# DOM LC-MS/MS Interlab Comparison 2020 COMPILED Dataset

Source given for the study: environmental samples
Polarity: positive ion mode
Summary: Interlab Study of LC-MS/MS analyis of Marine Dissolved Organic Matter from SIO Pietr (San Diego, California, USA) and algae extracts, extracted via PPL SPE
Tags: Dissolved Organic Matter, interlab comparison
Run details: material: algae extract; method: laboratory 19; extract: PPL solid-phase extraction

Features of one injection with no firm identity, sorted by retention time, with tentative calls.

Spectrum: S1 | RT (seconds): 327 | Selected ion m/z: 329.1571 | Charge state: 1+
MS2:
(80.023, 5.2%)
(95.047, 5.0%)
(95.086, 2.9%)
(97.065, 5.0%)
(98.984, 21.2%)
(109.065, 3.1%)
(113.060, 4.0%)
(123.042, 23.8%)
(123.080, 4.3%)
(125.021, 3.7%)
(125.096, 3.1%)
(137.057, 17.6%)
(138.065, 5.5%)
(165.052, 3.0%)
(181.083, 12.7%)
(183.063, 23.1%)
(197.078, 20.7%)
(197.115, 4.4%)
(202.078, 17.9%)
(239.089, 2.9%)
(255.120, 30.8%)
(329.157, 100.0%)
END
C14H26NaO7+; most likely C14H26O7 as [M+Na]+. No structure assigned.
Annotated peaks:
- 95.047 C4H8NaO+
- 95.086 C7H11+
- 97.065 C6H9O+
- 109.065 C7H9O+
- 113.060 C6H9O2+
- 123.042 C5H8NaO2+
- 125.021 C4H6NaO3+
- 137.057 C6H10NaO2+ loss of C8H16O5
- 165.052 C7H10NaO3+ loss of C7H16O4
- 181.083 C8H14NaO3+ loss of C6H12O4
- 183.063 C7H12NaO4+ loss of C7H14O3
- 197.078 C8H14NaO4+ loss of C6H12O3
- 197.115 C9H18NaO3+ loss of C5H8O4
- 239.089 C10H16NaO5+ loss of C4H10O2
- 255.120 C11H20NaO5+ loss of C3H6O2
- 329.157 C14H26NaO7+ precursor

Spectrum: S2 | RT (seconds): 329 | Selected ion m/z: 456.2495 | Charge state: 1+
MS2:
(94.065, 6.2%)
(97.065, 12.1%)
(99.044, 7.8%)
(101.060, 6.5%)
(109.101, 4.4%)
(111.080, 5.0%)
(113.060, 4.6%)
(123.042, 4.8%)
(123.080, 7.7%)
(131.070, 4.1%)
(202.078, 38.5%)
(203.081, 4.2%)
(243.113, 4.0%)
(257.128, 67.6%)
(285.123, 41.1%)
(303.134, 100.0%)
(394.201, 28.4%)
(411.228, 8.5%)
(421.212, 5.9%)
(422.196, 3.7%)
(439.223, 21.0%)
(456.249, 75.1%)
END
The ion is C25H34N3O5+. This scan alone may not settle the call.
Annotated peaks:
- 94.065 C6H8N+
- 97.065 C6H9O+
- 99.044 C5H7O2+
- 101.060 C5H9O2+
- 109.101 C8H13+
- 111.080 C7H11O+
- 113.060 C6H9O2+
- 131.070 C6H11O3+
- 257.128 C15H17N2O2+ loss of C10H17NO3
- 285.123 C16H17N2O3+ loss of C9H17NO2
- 303.134 C16H19N2O4+ loss of C9H15NO
- 394.201 C24H28NO4+ loss of CH6N2O
- 411.228 C24H31N2O4+ loss of CH3NO
- 421.212 C25H29N2O4+ loss of H2O + NH3
- 439.223 C25H31N2O5+ loss of NH3
- 456.249 C25H34N3O5+ precursor

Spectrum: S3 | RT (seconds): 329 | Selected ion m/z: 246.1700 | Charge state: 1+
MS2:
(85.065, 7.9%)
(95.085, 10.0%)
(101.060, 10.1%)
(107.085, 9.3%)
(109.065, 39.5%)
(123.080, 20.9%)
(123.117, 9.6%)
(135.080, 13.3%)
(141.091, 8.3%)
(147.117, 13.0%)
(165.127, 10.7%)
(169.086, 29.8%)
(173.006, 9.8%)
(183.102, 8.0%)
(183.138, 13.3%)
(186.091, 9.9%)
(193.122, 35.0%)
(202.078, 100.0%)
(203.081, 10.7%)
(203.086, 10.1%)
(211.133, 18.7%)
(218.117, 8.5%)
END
C12H24NO4+; most likely C12H20O4 as [M+NH4]+. No structure assigned.
Annotated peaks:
- 85.065 C5H9O+ loss of C7H15NO3
- 95.085 C7H11+ loss of C5H13NO4
- 101.060 C5H9O2+ loss of C7H15NO2
- 107.085 C8H11+ loss of C4H13NO4
- 109.065 C7H9O+ loss of C5H15NO3
- 135.080 C9H11O+ loss of C3H13NO3
- 141.091 C8H13O2+ loss of C4H11NO2
- 147.117 C11H15+ loss of CH9NO4
- 165.127 C11H17O+ loss of CH7NO3
- 169.086 C9H13O3+ loss of C3H11NO
- 183.102 C10H15O3+ loss of C2H9NO
- 183.138 C11H19O2+ loss of CH5NO2
- 193.122 C12H17O2+ loss of 2 H2O + NH3
- 211.133 C12H19O3+ loss of H2O + NH3

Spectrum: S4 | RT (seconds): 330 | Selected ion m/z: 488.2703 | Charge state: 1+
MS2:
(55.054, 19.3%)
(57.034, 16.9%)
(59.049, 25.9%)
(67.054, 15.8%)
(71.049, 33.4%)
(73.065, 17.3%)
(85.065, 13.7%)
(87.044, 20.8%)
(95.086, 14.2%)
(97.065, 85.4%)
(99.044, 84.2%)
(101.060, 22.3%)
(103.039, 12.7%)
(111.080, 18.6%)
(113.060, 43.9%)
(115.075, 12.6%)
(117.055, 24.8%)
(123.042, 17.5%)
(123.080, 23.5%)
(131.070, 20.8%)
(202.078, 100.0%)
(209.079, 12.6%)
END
C20H42NO12+; most likely C20H38O12 as [M+NH4]+. No structure assigned.
Annotated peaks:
- 55.054 C4H7+
- 57.034 C3H5O+
- 59.049 C3H7O+
- 67.054 C5H7+
- 71.049 C4H7O+
- 73.065 C4H9O+
- 85.065 C5H9O+
- 87.044 C4H7O2+
- 95.086 C7H11+
- 97.065 C6H9O+
- 99.044 C5H7O2+
- 101.060 C5H9O2+
- 103.039 C4H7O3+
- 111.080 C7H11O+
- 113.060 C6H9O2+
- 115.075 C6H11O2+
- 117.055 C5H9O3+
- 131.070 C6H11O3+

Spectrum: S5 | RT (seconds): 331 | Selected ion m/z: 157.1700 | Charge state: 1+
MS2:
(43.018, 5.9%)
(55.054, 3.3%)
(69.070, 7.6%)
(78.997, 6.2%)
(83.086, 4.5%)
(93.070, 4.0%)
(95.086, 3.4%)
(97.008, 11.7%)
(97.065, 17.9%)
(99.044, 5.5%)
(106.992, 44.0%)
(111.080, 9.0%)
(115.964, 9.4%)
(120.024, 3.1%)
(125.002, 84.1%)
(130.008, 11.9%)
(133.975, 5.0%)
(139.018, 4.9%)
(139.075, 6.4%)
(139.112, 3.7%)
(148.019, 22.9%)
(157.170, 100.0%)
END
Small ions: 83.086 C6H11+, 69.070 C5H9+.

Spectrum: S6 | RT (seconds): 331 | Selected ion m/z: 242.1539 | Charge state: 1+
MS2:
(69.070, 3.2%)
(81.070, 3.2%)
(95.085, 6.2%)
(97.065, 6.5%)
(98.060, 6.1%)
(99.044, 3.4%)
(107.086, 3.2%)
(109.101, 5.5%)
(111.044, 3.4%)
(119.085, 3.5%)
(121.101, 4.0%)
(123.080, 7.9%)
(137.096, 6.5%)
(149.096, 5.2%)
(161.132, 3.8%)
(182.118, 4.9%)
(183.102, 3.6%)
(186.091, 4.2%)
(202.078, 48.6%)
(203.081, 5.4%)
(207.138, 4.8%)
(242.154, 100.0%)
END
Best ion formula, uncertain: C16H20NO+.

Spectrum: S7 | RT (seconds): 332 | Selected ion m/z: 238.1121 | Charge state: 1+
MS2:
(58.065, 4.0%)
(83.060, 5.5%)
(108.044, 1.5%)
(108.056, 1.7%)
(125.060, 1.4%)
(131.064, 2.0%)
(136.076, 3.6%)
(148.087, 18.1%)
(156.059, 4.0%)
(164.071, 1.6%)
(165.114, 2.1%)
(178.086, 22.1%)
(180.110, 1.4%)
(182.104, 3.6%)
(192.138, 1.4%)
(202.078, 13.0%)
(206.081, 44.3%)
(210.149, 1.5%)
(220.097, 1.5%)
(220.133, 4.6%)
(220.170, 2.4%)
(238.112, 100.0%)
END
Small ions: 148.087 C8H10N3+, 83.060 C4H7N2+, 58.065 C3H8N+.

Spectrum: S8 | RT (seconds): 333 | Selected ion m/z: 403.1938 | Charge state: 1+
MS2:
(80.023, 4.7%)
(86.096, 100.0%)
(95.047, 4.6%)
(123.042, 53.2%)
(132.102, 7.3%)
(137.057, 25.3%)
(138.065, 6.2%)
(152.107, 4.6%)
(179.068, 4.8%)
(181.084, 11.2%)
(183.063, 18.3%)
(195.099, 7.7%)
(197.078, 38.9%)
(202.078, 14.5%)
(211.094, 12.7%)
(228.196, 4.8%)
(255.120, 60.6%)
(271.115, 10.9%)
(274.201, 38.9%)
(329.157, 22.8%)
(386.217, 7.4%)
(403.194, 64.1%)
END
Small ions: 132.102 C6H14NO2+, 86.096 C5H12N+.

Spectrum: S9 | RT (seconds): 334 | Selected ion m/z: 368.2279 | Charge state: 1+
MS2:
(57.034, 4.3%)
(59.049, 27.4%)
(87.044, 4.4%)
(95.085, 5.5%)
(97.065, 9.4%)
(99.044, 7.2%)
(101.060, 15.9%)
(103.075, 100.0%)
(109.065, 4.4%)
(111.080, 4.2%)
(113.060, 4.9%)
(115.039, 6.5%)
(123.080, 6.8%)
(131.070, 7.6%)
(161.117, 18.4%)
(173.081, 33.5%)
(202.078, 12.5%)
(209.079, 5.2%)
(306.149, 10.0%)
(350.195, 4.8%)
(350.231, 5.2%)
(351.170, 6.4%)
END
C16H34NO8+; most likely C16H30O8 as [M+NH4]+. No structure assigned.
Annotated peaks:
- 57.034 C3H5O+
- 59.049 C3H7O+
- 87.044 C4H7O2+
- 95.085 C7H11+
- 97.065 C6H9O+
- 99.044 C5H7O2+
- 101.060 C5H9O2+
- 103.075 C5H11O2+
- 109.065 C7H9O+
- 111.080 C7H11O+
- 113.060 C6H9O2+
- 115.039 C5H7O3+
- 131.070 C6H11O3+
- 161.117 C8H17O3+
- 173.081 C8H13O4+ loss of C8H21NO4

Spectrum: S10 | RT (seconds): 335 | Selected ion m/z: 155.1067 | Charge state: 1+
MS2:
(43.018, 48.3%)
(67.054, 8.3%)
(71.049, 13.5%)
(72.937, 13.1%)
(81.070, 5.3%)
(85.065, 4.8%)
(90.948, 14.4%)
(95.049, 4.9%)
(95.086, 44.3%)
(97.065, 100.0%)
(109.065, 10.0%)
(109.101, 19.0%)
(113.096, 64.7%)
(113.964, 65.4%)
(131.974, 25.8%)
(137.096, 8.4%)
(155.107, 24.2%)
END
C9H15O2+; most likely C9H14O2 as [M+H]+. No structure assigned.
Annotated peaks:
- 43.018 C2H3O+ loss of C7H12O
- 67.054 C5H7+ loss of C4H8O2
- 71.049 C4H7O+ loss of C5H8O
- 81.070 C6H9+ loss of C3H6O2
- 85.065 C5H9O+ loss of C4H6O
- 95.049 C6H7O+ loss of C3H8O
- 95.086 C7H11+ loss of C2H4O2
- 97.065 C6H9O+ loss of C3H6O
- 109.065 C7H9O+ loss of C2H6O
- 109.101 C8H13+ loss of CH2O2
- 113.096 C7H13O+ loss of C2H2O
- 155.107 C9H15O2+ precursor
Ranked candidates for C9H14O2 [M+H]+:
- 0.19 non-7-ene-2,4-dione, CC=CCCC(=O)CC(C)=O
- 0.11 4-methyloct-3-ene-2,7-dione, CC(=O)C=C(C)CCC(C)=O
- 0.08 3-ethylideneheptane-2,6-dione, CC=C(CCC(C)=O)C(C)=O
- 0.62 none of these

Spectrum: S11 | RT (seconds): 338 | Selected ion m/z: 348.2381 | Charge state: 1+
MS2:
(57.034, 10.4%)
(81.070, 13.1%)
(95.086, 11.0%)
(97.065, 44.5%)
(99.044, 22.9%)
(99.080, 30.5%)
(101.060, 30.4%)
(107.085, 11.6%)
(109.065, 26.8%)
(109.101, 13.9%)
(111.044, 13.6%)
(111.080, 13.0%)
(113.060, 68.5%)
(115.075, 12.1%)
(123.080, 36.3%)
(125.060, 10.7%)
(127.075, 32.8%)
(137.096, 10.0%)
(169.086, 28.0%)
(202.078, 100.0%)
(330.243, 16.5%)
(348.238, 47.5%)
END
C17H34NO6+; most likely C17H30O6 as [M+NH4]+. No structure assigned.
Annotated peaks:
- 57.034 C3H5O+
- 81.070 C6H9+
- 95.086 C7H11+
- 97.065 C6H9O+
- 99.044 C5H7O2+
- 99.080 C6H11O+
- 101.060 C5H9O2+
- 107.085 C8H11+
- 109.065 C7H9O+
- 109.101 C8H13+
- 111.044 C6H7O2+
- 111.080 C7H11O+
- 113.060 C6H9O2+
- 115.075 C6H11O2+
- 125.060 C7H9O2+
- 127.075 C7H11O2+
- 169.086 C9H13O3+ loss of C8H21NO3
- 348.238 C17H34NO6+ precursor

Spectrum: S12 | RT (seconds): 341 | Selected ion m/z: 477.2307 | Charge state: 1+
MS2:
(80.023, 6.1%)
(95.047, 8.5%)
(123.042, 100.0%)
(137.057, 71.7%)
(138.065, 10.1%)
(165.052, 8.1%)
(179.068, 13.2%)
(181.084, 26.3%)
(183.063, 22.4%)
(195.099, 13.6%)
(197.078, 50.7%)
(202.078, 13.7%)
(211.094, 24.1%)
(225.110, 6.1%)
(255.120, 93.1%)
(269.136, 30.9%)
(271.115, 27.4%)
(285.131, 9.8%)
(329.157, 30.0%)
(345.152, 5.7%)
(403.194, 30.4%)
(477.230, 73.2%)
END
Best ion formula, uncertain: C20H38NaO11+.
Annotated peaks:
- 95.047 C4H8NaO+
- 123.042 C5H8NaO2+
- 137.057 C6H10NaO2+
- 165.052 C7H10NaO3+
- 179.068 C8H12NaO3+
- 181.084 C8H14NaO3+
- 183.063 C7H12NaO4+
- 195.099 C9H16NaO3+
- 197.078 C8H14NaO4+
- 211.094 C9H16NaO4+
- 225.110 C10H18NaO4+
- 255.120 C11H20NaO5+
- 269.136 C12H22NaO5+
- 271.115 C11H20NaO6+
- 285.131 C12H22NaO6+ loss of C8H16O5
- 329.157 C14H26NaO7+ loss of C6H12O4
- 345.152 C14H26NaO8+ loss of C6H12O3
- 403.194 C17H32NaO9+ loss of C3H6O2
- 477.230 C20H38NaO11+ precursor

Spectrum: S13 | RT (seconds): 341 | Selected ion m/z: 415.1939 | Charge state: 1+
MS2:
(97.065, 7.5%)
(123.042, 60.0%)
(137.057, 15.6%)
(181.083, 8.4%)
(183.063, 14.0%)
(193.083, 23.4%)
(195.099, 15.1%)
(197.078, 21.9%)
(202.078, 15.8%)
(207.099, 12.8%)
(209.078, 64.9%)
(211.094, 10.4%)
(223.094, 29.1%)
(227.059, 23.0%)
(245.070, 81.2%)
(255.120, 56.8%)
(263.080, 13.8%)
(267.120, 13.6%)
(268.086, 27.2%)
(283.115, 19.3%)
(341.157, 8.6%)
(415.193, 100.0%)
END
C18H32NaO9+; most likely C18H32O9 as [M+Na]+. No structure assigned.
Annotated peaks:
- 97.065 C6H9O+
- 123.042 C5H8NaO2+
- 137.057 C6H10NaO2+
- 181.083 C8H14NaO3+
- 183.063 C7H12NaO4+
- 193.083 C9H14NaO3+
- 195.099 C9H16NaO3+
- 197.078 C8H14NaO4+
- 207.099 C10H16NaO3+
- 209.078 C9H14NaO4+
- 211.094 C9H16NaO4+
- 223.094 C10H16NaO4+ loss of C8H16O5
- 255.120 C11H20NaO5+ loss of C7H12O4
- 267.120 C12H20NaO5+ loss of C6H12O4
- 283.115 C12H20NaO6+ loss of C6H12O3
- 341.157 C15H26NaO7+ loss of C3H6O2
- 415.193 C18H32NaO9+ precursor

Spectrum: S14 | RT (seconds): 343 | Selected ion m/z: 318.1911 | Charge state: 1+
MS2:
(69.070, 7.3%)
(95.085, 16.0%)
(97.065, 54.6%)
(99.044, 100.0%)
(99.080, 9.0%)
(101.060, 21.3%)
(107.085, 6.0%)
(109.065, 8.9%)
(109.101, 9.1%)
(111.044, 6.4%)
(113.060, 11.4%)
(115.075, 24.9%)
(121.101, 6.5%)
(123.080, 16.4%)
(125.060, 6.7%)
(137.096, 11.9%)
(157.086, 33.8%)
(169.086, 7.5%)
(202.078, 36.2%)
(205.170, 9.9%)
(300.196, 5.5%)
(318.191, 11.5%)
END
C15H28NO6+; most likely C15H24O6 as [M+NH4]+. No structure assigned. This scan alone may not settle the call.
Annotated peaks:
- 69.070 C5H9+
- 95.085 C7H11+
- 97.065 C6H9O+
- 99.044 C5H7O2+
- 99.080 C6H11O+
- 101.060 C5H9O2+
- 107.085 C8H11+
- 109.065 C7H9O+
- 109.101 C8H13+
- 111.044 C6H7O2+
- 113.060 C6H9O2+
- 115.075 C6H11O2+
- 125.060 C7H9O2+ loss of C8H19NO4
- 157.086 C8H13O3+ loss of C7H15NO3
- 169.086 C9H13O3+ loss of C6H15NO3
- 318.191 C15H28NO6+ precursor

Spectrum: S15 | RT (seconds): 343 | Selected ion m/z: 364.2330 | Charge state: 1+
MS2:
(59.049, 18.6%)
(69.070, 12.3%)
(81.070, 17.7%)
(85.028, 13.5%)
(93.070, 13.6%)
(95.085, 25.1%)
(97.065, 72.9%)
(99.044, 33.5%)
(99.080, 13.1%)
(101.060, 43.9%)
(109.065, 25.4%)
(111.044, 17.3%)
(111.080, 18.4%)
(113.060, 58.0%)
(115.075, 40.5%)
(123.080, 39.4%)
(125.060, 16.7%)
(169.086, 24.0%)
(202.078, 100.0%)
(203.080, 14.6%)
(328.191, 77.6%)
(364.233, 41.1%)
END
Best ion formula, uncertain: C17H34NO7+.
Annotated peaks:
- 59.049 C3H7O+
- 69.070 C5H9+
- 81.070 C6H9+
- 85.028 C4H5O2+
- 93.070 C7H9+
- 95.085 C7H11+
- 97.065 C6H9O+
- 99.044 C5H7O2+
- 99.080 C6H11O+
- 101.060 C5H9O2+
- 109.065 C7H9O+
- 111.044 C6H7O2+
- 111.080 C7H11O+
- 113.060 C6H9O2+
- 115.075 C6H11O2+
- 125.060 C7H9O2+
- 169.086 C9H13O3+ loss of C8H21NO4
- 364.233 C17H34NO7+ precursor

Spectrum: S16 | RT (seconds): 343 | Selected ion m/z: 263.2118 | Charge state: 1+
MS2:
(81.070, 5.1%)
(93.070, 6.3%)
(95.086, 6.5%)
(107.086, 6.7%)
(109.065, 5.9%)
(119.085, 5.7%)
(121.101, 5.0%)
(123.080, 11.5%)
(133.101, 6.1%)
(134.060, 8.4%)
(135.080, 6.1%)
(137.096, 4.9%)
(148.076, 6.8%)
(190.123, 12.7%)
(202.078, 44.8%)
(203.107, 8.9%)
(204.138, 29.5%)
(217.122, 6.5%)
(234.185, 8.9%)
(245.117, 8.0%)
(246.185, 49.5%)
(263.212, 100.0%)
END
Mass differences fit NH3 to 246.185, C3H9N to 204.138. Small ions: 135.080 C9H11O+, 133.101 C10H13+, 119.085 C9H11+, 109.065 C7H9O+, 107.086 C8H11+, 95.086 C7H11+, 93.070 C7H9+, 81.070 C6H9+.

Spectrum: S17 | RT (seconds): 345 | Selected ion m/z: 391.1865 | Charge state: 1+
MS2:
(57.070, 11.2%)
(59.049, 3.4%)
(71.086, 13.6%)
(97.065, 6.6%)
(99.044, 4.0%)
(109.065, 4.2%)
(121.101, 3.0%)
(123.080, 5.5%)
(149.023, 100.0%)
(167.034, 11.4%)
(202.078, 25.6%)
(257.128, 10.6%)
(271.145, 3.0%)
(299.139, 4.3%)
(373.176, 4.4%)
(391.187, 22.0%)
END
C20H27N2O6+; most likely C20H26N2O6 as [M+H]+. No structure assigned. This scan alone may not settle the call.
Annotated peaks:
- 57.070 C4H9+
- 71.086 C5H11+
- 97.065 C6H9O+
- 99.044 C5H7O2+
- 109.065 C7H9O+
- 149.023 C8H5O3+
- 167.034 C8H7O4+
- 257.128 C15H17N2O2+ loss of C5H10O4
- 299.139 C17H19N2O3+ loss of C3H8O3
- 373.176 C20H25N2O5+ loss of H2O
- 391.187 C20H27N2O6+ precursor

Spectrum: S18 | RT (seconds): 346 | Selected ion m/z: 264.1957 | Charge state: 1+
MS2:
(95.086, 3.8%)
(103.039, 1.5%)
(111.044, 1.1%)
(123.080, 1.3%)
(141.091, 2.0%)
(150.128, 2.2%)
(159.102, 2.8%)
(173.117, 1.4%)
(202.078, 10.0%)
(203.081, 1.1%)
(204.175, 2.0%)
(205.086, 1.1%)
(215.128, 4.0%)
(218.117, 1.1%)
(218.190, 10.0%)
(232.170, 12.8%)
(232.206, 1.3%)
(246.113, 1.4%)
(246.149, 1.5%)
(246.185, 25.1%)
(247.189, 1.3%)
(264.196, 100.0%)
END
C16H26NO2+; most likely C16H25NO2 as [M+H]+. No structure assigned.
Annotated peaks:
- 95.086 C7H11+ loss of C9H15NO2
- 111.044 C6H7O2+ loss of C10H19N
- 141.091 C8H13O2+ loss of C8H13N
- 150.128 C10H16N+ loss of C6H10O2
- 204.175 C14H22N+ loss of C2H4O2
- 218.190 C15H24N+ loss of CH2O2
- 232.170 C15H22NO+ loss of CH4O
- 246.185 C16H24NO+ loss of H2O
- 264.196 C16H26NO2+ precursor
Ranked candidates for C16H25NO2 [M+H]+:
- 0.10 Lycodoline, CC1CC2CC(=O)C3CCCN4CCCC2(O)C34C1
- 0.08 Fawcettimine, CC1CC2CC(=O)C3CCCN4CCCC23C4(O)C1
- 0.04 CC1CC(O)C23CCCN4CCCC42C(=O)CC3C1
- 0.03 CC1CCC2(O)N3CCCC4C(=O)CC1C42CCC3
- 0.75 none of these

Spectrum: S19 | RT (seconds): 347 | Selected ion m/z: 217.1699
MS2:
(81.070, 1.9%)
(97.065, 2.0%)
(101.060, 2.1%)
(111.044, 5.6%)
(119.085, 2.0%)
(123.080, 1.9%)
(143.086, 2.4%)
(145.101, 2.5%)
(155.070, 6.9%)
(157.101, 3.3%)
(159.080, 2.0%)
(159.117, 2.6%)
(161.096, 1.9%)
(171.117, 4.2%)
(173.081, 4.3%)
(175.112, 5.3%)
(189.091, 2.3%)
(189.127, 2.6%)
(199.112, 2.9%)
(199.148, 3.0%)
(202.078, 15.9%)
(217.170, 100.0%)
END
Small ions: 171.117 C13H15+, 159.117 C12H15+, 157.101 C12H13+, 145.101 C11H13+, 143.086 C11H11+, 119.085 C9H11+, 81.070 C6H9+.

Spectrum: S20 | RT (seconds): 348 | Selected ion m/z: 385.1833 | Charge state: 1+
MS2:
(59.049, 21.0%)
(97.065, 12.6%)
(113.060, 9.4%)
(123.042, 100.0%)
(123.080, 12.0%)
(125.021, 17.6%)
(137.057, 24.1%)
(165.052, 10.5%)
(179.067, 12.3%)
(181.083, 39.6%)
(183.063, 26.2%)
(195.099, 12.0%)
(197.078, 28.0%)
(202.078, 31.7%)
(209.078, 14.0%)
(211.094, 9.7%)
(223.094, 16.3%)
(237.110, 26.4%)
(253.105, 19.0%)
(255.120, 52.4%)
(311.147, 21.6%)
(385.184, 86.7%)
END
Best ion formula, uncertain: C17H30NaO8+.
Annotated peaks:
- 59.049 C3H7O+
- 97.065 C6H9O+
- 113.060 C6H9O2+
- 123.042 C5H8NaO2+
- 125.021 C4H6NaO3+
- 137.057 C6H10NaO2+
- 165.052 C7H10NaO3+
- 179.067 C8H12NaO3+
- 181.083 C8H14NaO3+
- 183.063 C7H12NaO4+
- 195.099 C9H16NaO3+ loss of C8H14O5
- 197.078 C8H14NaO4+ loss of C9H16O4
- 209.078 C9H14NaO4+ loss of C8H16O4
- 211.094 C9H16NaO4+ loss of C8H14O4
- 223.094 C10H16NaO4+ loss of C7H14O4
- 237.110 C11H18NaO4+ loss of C6H12O4
- 253.105 C11H18NaO5+ loss of C6H12O3
- 255.120 C11H20NaO5+ loss of C6H10O3
- 311.147 C14H24NaO6+ loss of C3H6O2
- 385.184 C17H30NaO8+ precursor

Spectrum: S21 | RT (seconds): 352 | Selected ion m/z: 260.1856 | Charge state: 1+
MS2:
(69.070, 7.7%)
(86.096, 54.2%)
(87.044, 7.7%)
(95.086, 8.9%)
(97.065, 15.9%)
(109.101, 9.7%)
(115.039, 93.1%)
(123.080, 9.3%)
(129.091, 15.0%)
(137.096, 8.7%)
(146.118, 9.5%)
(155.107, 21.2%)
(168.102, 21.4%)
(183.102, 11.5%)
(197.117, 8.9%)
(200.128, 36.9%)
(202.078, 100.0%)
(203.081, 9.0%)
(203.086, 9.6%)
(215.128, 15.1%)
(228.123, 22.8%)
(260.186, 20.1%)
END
Best ion formula, uncertain: C13H26NO4+.
Annotated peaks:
- 69.070 C5H9+ loss of C8H17NO4
- 86.096 C5H12N+ loss of C8H14O4
- 87.044 C4H7O2+ loss of C9H19NO2
- 95.086 C7H11+ loss of C6H15NO4
- 97.065 C6H9O+ loss of C7H17NO3
- 109.101 C8H13+ loss of C5H13NO4
- 115.039 C5H7O3+ loss of C8H19NO
- 129.091 C7H13O2+ loss of C6H13NO2
- 146.118 C7H16NO2+ loss of C6H10O2
- 155.107 C9H15O2+ loss of C4H11NO2
- 183.102 C10H15O3+ loss of C3H11NO
- 197.117 C11H17O3+ loss of C2H9NO
- 200.128 C10H18NO3+ loss of C3H8O
- 215.128 C11H19O4+ loss of C2H7N
- 260.186 C13H26NO4+ precursor

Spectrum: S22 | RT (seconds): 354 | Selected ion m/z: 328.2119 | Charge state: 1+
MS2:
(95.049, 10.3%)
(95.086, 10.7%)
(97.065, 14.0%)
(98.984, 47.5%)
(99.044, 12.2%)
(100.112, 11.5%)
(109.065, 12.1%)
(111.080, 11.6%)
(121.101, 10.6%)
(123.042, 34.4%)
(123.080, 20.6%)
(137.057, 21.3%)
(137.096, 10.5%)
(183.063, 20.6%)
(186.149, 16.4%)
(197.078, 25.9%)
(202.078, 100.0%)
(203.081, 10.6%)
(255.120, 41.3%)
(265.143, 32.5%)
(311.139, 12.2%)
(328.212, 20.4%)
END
Best ion formula, uncertain: C17H30NO5+. This scan alone may not settle the call.
